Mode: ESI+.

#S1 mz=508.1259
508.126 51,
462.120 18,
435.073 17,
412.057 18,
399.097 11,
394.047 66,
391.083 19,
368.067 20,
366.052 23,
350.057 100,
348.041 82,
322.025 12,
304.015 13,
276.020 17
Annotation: Mass differences fit CH2O2 to 462.120. No formula scored well. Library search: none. Observed at 42 s.

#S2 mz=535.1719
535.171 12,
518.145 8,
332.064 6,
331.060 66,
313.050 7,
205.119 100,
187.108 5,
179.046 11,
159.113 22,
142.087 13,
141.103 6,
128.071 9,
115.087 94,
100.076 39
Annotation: Fragments with one fitting formula: 142.087 C7H12NO2+, 141.103 C7H13N2O+, 128.071 C6H10NO2+, 115.087 C5H11N2O+, 100.076 C5H10NO+. Formula candidates: C28H27N2O9+ (score 0.50, explains 98%); C29H23N6O5+ (score 0.13, explains 98%). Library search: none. Observed at 67 s.

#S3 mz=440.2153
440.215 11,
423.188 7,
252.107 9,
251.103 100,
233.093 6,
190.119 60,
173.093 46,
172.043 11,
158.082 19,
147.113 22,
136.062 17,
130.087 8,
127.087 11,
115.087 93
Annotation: Fragments with one fitting formula: 158.082 C7H12NO3+, 130.087 C6H12NO2+, 127.087 C6H11N2O+, 115.087 C5H11N2O+. Formula candidates: C19H30N5O7+ (score 0.20, explains 94%). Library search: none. Observed at 84 s.

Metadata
Organism: Streptomyces sp.
Mass spectrometer: Q Exactive
Run details: method: C18 reversed phase, positive mode DDA, Q Exactive; extract: methanol; medium: ISP-2 agar; time: 14 days; material: culture extract
Study: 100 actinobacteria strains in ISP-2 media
